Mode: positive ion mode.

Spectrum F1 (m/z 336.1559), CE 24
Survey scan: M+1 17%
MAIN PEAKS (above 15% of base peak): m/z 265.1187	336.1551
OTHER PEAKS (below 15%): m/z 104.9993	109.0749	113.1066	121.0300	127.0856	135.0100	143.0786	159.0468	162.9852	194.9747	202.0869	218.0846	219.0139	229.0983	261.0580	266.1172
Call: Fragments with one fitting formula: 127.0856 C6H11N2O+, 113.1066 C6H13N2+, 109.0749 C6H9N2+. Formula candidates: C13H26N3O5S+, score 0.15. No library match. Retention time: 17.3 min.

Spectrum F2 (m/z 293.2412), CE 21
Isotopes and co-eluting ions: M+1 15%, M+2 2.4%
MAIN PEAKS (above 15% of base peak): m/z 160.1309 [C8H18NO2+]
OTHER PEAKS (below 15%): m/z 100.0748	102.0886	111.0899	113.0674	129.0992	136.9268	137.1053	142.1212 [C8H16NO+]	149.0206	159.0464	161.1336	196.9700	214.0268	231.1114	259.1087	267.1344	275.1404
Call: Tentatively Edetol, CC(O)CN(CCN(CC(C)O)CC(C)O)CC(C)O (C14H32N2O4, [M+H]+). The call may need more than this one scan. Estimated probability 0.63. Retention time: 17.2 min.
Possible structures for C14H32N2O4 [M+H]+ (probability): Edetol, CC(O)CN(CCN(CC(C)O)CC(C)O)CC(C)O: 63%; not listed: 37%

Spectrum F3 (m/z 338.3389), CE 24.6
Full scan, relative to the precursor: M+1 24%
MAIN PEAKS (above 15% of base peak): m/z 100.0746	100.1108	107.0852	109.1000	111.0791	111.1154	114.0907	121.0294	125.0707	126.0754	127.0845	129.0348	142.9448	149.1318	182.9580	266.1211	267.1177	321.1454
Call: Ion formula probably C22H44NO+. Some main peaks are unassigned, so the spectrum may be mixed. Retention time: 17.3 min.

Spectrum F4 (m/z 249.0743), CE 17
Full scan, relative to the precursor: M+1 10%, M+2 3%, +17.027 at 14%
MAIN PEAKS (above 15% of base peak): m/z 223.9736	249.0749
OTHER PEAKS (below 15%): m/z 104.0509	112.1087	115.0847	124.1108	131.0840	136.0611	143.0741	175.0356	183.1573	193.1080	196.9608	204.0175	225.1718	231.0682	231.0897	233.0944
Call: Mass differences fit C2H7N to 204.0175. Fragments with one fitting formula: 131.0840 C10H11+. Formula: undetermined. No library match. Retention time: 17.2 min.

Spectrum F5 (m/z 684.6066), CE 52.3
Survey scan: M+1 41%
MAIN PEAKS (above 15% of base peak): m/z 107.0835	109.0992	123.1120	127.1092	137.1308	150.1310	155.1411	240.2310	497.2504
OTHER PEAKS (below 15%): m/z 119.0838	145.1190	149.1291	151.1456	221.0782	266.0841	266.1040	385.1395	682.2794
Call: Ion formula probably C41H82NO6+. This scan alone may not settle the call. Some main peaks are unassigned, so the spectrum may be mixed. Retention time: 17.3 min.

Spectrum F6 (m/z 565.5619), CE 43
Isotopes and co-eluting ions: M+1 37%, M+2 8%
MAIN PEAKS (above 15% of base peak): m/z 282.2758 [C18H36NO+]	310.3070 [C20H40NO+]
OTHER PEAKS (below 15%): m/z 111.0909 [C6H11N2+]	141.0983	143.0822	156.1141	167.1168	169.0976	212.1349	261.1421	266.1020	281.2232	281.2924 [C18H37N2+]	282.2480	283.2790	309.3238 [C20H41N2+]	311.3102	337.1369
Call: Likely N-[2-(hexadecanoylamino)ethyl]octadecanamide, CCCCCCCCCCCCCCCCCC(=O)NCCNC(=O)CCCCCCCCCCCCCCC or a close isomer (C36H72N2O2, [M+H]+). Estimated probability 0.70. Retention time: 17.3 min.
Possible structures for C36H72N2O2 [M+H]+ (probability): N-[2-(hexadecanoylamino)ethyl]octadecanamide, CCCCCCCCCCCCCCCCCC(=O)NCCNC(=O)CCCCCCCCCCCCCCC: 70%; not listed: 30%

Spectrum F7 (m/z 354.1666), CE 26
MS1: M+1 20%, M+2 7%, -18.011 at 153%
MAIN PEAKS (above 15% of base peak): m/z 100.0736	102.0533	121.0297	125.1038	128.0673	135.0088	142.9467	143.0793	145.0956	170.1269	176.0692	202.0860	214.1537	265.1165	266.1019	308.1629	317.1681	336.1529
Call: Fragments with one fitting formula: 170.1269 C8H16N3O+, 145.0956 C6H13N2O2+. Formula: undetermined. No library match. Retention time: 17.0 min.

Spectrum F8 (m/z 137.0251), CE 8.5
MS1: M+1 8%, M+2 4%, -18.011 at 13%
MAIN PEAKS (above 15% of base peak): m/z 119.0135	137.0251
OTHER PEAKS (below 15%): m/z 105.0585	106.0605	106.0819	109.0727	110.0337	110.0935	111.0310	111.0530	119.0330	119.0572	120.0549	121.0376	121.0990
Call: Mass differences fit H2O to 119.0135. Formula: undetermined. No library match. Retention time: 17.4 min.

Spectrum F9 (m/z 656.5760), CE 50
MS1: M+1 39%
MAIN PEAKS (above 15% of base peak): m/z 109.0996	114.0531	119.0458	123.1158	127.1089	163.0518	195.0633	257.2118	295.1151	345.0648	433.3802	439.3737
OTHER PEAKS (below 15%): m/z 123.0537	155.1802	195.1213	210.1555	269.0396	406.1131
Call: Ion formula probably C39H78NO6+. This scan alone may not settle the call. Retention time: 17.2 min.

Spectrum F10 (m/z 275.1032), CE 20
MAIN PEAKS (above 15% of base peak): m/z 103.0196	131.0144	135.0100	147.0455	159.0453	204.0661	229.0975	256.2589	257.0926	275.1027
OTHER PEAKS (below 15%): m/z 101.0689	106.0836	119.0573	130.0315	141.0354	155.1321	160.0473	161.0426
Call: Mass differences fit H2O to 257.0926, CH2O2 to 229.0975. Formula: undetermined. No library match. Retention time: 17.4 min.

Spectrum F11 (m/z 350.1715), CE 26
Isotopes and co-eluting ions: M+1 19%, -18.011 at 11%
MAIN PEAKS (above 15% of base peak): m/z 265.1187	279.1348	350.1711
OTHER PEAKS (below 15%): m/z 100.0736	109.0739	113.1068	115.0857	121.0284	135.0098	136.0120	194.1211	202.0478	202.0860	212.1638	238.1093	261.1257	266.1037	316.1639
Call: Fragments with one fitting formula: 115.0857 C5H11N2O+. Formula candidates: C14H28N3O5S+, score 0.09. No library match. Retention time: 17.3 min.

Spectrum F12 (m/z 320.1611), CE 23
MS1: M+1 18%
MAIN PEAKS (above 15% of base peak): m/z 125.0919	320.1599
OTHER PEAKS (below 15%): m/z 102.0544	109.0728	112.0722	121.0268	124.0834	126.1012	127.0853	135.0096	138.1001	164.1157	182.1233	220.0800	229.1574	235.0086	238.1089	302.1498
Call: Mass differences fit H2O to 302.1498. Fragments with one fitting formula: 127.0853 C6H11N2O+, 126.1012 C6H12N3+, 121.0268 C7H5O2+, 102.0544 C4H8NO2+. Formula: undetermined. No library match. Retention time: 17.0 min.

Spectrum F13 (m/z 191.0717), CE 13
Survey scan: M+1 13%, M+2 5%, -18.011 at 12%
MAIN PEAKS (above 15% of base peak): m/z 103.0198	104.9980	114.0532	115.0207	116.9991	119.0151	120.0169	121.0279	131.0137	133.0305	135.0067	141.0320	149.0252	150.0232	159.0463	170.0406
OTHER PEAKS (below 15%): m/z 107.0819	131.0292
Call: Mass differences fit CH4O to 159.0463, C3H6 to 149.0252. Formula: undetermined. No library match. Retention time: 17.3 min.

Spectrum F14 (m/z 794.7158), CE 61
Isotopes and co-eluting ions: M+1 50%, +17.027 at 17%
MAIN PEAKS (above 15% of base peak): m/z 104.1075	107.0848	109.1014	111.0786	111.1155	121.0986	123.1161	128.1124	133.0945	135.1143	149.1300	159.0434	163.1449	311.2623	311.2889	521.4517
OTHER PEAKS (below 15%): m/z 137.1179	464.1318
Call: Composition C49H96NO6+; not identified further. This scan alone may not settle the call. Retention time: 17.6 min.

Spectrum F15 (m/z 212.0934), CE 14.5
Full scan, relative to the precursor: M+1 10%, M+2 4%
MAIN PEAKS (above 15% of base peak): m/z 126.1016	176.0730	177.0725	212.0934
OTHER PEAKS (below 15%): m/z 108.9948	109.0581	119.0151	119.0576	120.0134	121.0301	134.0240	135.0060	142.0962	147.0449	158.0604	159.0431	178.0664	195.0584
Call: Mass differences fit 2 H2O to 176.0730, C3H9NO2 to 121.0301. Fragments with one fitting formula: 126.1016 C6H12N3+. Formula: undetermined. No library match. Retention time: 17.1 min.

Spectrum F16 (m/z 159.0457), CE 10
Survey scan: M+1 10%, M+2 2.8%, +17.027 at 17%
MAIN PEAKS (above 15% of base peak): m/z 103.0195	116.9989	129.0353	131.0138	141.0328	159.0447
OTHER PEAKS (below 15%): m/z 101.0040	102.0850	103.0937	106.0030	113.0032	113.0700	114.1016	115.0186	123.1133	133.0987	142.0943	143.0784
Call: Mass differences fit C2H4 to 131.0138, CH2O to 129.0353, C3H6 to 116.9989, C2H6O to 113.0032. Fragments with one fitting formula: 113.0700 C5H9N2O+. Formula: undetermined. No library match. Retention time: 17.3 min.

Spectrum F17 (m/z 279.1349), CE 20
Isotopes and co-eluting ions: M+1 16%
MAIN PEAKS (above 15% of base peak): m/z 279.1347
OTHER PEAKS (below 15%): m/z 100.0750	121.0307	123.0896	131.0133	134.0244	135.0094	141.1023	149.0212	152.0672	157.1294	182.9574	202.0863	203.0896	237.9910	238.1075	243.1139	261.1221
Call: Mass differences fit 2 H2O to 243.1139. Fragments with one fitting formula: 100.0750 C5H10NO+. Formula: undetermined. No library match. Retention time: 17.1 min.

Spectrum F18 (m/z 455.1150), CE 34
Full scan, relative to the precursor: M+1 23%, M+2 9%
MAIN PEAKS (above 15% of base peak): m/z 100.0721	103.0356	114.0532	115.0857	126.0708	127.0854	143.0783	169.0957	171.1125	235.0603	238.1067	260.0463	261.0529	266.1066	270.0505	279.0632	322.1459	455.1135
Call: Fragments with one fitting formula: 169.0957 C8H13N2O2+, 127.0854 C6H11N2O+, 115.0857 C5H11N2O+. Formula: undetermined. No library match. Retention time: 17.1 min.

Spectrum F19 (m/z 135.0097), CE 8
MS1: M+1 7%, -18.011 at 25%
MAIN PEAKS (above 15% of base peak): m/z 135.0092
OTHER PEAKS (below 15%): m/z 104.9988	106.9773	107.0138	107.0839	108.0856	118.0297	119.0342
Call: Mass differences fit CO to 107.0138, C2H4 to 106.9773, CH2O to 104.9988. Formula: undetermined. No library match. Retention time: 17.0 min.

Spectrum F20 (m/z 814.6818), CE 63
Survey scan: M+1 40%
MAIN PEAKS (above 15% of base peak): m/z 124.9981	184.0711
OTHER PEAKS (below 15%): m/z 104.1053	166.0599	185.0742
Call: Lipid SM 42:2;O2 (C47H93N2O6P, [M+H]+); chains and positions are not fixed. What was isolated is the M+1 isotope of that ion. Estimated probability 0.93. Retention time: 17.0 min.

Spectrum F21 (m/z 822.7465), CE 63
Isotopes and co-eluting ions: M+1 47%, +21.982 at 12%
MAIN PEAKS (above 15% of base peak): m/z 107.0850 [C8H11+]	109.0992 [C8H13+]	111.0785 [C7H11O+]	111.1155 [C8H15+]	112.0832	115.1105 [C7H15O+]	121.0998 [C9H13+]	135.1148 [C10H15+]
OTHER PEAKS (below 15%): m/z 105.0692 [C8H9+]	108.0858	123.1144	138.1312	139.1080	147.1138	149.1314 [C11H17+]	151.1415	165.1260 [C11H17O+]	237.2179
Call: Ion formula probably C51H100NO6+. Retention time: 17.6 min.

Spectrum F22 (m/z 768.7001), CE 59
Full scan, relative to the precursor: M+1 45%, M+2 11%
MAIN PEAKS (above 15% of base peak): m/z 107.0848 [C8H11+]	109.0990	121.1007 [C9H13+]	123.1166 [C9H15+]	135.1149 [C10H15+]	155.1050 [C9H15O2+]	157.0616
OTHER PEAKS (below 15%): m/z 102.1270	111.0787 [C7H11O+]	111.1119	139.0371 [C7H7O3+]	150.0607	163.1108 [C11H15O+]	164.1474	186.1211	293.2438 [C19H33O2+]	379.0399	497.0968
Call: Ion formula probably C47H94NO6+. This scan alone may not settle the call. Estimated probability 0.72. Retention time: 17.6 min.

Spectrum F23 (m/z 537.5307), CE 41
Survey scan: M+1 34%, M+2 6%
MAIN PEAKS (above 15% of base peak): m/z 282.2766 [C18H36NO+]
OTHER PEAKS (below 15%): m/z 100.0726	111.1156	125.0680	141.1017	143.0805	202.0867	238.1091	254.2434	281.2927 [C18H37N2+]	283.2804	299.2990	310.3104	321.1404	364.1839
Call: Tentatively N-[2-(hexadecanoylamino)ethyl]hexadecanamide, CCCCCCCCCCCCCCCC(=O)NCCNC(=O)CCCCCCCCCCCCCCC or a related isomer (C34H68N2O2, [M+H]+). Likely class: Fatty Acyls. Estimated probability 0.66. Retention time: 17.2 min.
Possible structures for C34H68N2O2 [M+H]+ (probability): N-[2-(hexadecanoylamino)ethyl]hexadecanamide, CCCCCCCCCCCCCCCC(=O)NCCNC(=O)CCCCCCCCCCCCCCC: 66%; not listed: 34%

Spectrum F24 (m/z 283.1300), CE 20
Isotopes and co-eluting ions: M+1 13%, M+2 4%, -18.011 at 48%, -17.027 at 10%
MAIN PEAKS (above 15% of base peak): m/z 100.0739 [C5H10NO+]	101.0688	102.0534 [C4H8NO2+]	121.0301 [C4H9O2S+]	127.0855 [C6H11N2O+]	128.0689 [C6H10NO2+]	135.0100 [C4H7O3S+]	145.0944	176.0715 [C7H14NO2S+]	202.0863	212.0936 [C7H18NO4S+ (loss of C3H5NO)]	229.0981 [C10H17N2O2S+ (loss of 3 H2O)]	247.1088 [C10H19N2O3S+ (loss of 2 H2O)]	255.1333	265.1178	266.1039 [C10H20NO5S+ (loss of NH3)]	283.1298 [C10H23N2O5S+ (precursor)]
OTHER PEAKS (below 15%): m/z 219.1121
Call: C10H23N2O5S+; most likely C10H22N2O5S as [M+H]+. No structure assigned. Estimated probability 0.75. Retention time: 17.3 min.

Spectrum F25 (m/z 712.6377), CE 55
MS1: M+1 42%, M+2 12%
MAIN PEAKS (above 15% of base peak): m/z 109.0996 [C8H13+]	111.1156 [C8H15+]	121.0993 [C9H13+]	123.1148 [C9H15+]	126.0353	151.1456	177.0407	179.0393	238.1094	460.3011	504.2179
OTHER PEAKS (below 15%): m/z 124.0375	126.1350	136.0719	141.0636	165.1618 [C12H21+]	189.0880	476.1588
Call: Ion formula probably C43H86NO6+. Retention time: 17.4 min.

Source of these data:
Organism or sample type: Homo sapiens
Acquired on: Agilent 6550 QTOF
Sample metadata: material: follicular fluid; method: HILIC positive mode; sample source: Follicular fluid; fertility status: Control
Data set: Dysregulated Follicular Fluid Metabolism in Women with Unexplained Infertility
